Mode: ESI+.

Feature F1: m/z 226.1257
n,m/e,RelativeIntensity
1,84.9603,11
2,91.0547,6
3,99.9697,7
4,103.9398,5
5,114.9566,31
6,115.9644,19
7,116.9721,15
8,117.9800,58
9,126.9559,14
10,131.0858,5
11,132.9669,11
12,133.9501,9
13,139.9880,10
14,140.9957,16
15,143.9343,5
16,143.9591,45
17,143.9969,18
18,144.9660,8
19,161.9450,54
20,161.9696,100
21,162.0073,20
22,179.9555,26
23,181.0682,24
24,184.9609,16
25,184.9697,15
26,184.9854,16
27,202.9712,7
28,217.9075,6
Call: Precursor loses C2H7N to 181.0682. By mass alone: 91.0547 C7H7+. Formula: undetermined. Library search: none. RT 9.0 min.

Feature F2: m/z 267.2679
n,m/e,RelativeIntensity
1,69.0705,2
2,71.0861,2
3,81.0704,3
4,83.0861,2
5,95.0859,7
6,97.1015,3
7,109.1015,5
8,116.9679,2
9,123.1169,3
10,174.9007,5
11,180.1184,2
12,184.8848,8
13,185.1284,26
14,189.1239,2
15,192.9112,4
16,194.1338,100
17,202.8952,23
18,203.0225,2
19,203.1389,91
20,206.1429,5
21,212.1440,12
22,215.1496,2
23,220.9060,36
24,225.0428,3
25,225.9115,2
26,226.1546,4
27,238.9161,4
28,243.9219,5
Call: Best ion formula, uncertain: C18H35O+. The call may need more than this one scan. Some main peaks are unassigned, so the spectrum may be mixed. RT 9.9 min.

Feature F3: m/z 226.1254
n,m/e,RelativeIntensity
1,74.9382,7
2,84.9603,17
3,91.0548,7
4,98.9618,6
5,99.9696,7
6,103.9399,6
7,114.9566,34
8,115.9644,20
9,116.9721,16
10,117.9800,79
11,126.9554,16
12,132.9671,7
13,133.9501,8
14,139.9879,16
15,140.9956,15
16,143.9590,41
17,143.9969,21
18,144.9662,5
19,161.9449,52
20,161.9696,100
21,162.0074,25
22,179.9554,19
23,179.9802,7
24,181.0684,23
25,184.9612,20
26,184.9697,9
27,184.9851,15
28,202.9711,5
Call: Precursor loses C2H7N to 181.0684. By mass alone: 91.0548 C7H7+. Formula: undetermined. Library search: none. RT 9.3 min.

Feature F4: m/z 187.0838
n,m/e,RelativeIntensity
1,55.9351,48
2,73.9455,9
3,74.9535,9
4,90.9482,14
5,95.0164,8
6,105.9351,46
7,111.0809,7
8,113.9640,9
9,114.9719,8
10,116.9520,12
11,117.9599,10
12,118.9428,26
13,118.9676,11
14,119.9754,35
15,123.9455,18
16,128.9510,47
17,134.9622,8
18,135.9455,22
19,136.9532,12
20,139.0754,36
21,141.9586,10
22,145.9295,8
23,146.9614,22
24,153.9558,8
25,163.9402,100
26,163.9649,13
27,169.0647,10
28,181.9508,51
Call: By mass alone: 111.0809 C7H11O+. Formula: undetermined. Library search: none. RT 9.1 min.

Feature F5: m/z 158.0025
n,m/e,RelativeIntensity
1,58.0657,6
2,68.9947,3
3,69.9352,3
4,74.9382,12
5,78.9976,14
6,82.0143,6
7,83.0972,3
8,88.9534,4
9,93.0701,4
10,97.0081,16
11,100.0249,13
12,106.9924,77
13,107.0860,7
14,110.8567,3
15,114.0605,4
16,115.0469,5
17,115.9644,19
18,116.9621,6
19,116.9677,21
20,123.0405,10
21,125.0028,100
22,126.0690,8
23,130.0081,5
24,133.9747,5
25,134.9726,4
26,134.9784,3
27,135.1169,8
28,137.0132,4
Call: Formula: undetermined. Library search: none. RT 9.8 min.

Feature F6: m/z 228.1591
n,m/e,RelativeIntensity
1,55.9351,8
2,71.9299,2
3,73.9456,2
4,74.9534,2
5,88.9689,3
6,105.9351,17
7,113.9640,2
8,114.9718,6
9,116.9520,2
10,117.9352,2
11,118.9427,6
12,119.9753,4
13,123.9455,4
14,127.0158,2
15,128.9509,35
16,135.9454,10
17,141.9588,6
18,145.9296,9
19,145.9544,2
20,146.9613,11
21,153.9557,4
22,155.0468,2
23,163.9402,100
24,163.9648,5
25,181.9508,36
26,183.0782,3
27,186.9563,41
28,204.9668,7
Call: Likely inorganic or metal-containing ion. RT 9.2 min.

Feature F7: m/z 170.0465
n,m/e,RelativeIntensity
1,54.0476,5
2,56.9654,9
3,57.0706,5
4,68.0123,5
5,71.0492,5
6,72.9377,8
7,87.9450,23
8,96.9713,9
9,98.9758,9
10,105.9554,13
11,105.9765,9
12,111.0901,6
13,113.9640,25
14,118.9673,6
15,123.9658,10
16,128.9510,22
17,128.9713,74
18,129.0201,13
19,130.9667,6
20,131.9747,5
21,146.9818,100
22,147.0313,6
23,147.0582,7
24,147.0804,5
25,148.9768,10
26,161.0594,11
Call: By mass alone: 71.0492 C4H7O+. Formula: undetermined. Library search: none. RT 9.0 min.

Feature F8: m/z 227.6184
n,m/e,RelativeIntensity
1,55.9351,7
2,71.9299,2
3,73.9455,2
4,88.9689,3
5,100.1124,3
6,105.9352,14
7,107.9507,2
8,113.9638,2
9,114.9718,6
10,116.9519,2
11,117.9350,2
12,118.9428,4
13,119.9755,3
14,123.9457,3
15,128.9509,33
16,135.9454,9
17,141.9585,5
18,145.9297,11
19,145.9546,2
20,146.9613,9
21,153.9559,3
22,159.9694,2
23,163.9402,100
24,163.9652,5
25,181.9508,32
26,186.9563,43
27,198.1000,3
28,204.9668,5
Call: Likely inorganic or metal-containing ion. RT 9.9 min.

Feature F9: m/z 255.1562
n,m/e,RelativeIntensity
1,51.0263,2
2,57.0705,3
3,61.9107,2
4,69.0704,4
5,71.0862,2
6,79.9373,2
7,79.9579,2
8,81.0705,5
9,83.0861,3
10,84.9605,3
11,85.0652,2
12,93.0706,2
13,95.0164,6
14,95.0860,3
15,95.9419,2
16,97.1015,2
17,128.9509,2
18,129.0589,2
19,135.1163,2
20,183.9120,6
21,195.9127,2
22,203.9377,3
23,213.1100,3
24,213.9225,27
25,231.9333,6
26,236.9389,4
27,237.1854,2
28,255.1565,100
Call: Precursor loses C3H6 to 213.1100. By mass alone: 97.1015 C7H13+, 85.0652 C5H9O+, 83.0861 C6H11+, 71.0862 C5H11+, 69.0704 C5H9+, 57.0705 C4H9+. Formula: undetermined. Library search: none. RT 10.3 min.

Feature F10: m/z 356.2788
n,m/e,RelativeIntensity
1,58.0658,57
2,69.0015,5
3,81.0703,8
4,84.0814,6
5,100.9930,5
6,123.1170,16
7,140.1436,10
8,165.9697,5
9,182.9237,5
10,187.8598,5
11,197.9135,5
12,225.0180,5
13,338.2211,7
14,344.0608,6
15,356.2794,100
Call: Best ion formula, uncertain: C20H38NO4+. The call may need more than this one scan. RT 9.6 min.
Peak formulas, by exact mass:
- 58.0658 C3H8N+
- 81.0703 C6H9+
- 84.0814 C5H10N+
- 123.1170 C9H15+
- 140.1436 C9H18N+
- 356.2794 C20H38NO4+ precursor

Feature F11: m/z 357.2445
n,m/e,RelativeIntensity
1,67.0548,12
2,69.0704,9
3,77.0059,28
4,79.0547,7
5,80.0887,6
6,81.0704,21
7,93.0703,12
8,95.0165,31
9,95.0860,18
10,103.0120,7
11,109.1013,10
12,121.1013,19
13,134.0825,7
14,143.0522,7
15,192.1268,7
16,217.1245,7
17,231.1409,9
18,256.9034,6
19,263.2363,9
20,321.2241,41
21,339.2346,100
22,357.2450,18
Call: Precursor loses H2O to 339.2346, 2 H2O to 321.2241. By mass alone: 121.1013 C9H13+, 109.1013 C8H13+, 95.0860 C7H11+, 93.0703 C7H9+, 81.0704 C6H9+, 79.0547 C6H7+, 69.0704 C5H9+, 67.0548 C5H7+. Formula: undetermined. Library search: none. RT 10.0 min.

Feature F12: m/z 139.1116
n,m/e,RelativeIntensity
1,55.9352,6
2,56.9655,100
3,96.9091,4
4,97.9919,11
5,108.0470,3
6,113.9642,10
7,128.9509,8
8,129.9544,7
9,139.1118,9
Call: Best ion formula, uncertain: C9H15O+. May be an in-source fragment. Some main peaks are unassigned, so the spectrum may be mixed. RT 8.9 min.

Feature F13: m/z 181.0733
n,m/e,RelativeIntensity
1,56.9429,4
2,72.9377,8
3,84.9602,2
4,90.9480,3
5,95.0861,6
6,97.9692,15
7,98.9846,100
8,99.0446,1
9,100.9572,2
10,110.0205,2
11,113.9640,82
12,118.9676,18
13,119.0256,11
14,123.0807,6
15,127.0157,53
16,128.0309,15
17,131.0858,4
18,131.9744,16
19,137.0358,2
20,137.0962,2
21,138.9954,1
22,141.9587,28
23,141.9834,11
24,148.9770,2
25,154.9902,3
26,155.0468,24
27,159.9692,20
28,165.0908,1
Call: By mass alone: 123.0807 C8H11O+. Formula: undetermined. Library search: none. RT 9.3 min.

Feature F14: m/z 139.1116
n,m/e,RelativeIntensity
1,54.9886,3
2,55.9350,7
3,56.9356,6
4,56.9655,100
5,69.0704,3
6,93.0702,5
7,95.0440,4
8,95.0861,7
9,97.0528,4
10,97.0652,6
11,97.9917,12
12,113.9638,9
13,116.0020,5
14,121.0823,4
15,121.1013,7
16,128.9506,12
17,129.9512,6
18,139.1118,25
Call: Best ion formula, uncertain: C9H15O+. The call may need more than this one scan. Some main peaks are unassigned, so the spectrum may be mixed. RT 10.1 min.

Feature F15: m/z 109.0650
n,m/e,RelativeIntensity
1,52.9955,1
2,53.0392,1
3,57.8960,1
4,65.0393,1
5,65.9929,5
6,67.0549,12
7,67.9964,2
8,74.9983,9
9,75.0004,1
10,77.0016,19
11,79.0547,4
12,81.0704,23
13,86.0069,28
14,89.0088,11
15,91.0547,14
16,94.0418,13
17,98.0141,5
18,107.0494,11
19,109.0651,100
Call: The ion is C7H9O+. A better scan would help confirm this. RT 10.2 min.

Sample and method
MS platform: Q Exactive
Run type: blank
Method: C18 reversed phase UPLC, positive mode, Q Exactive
Study: Massive Cotton pos gutcontent faeces
MassIVE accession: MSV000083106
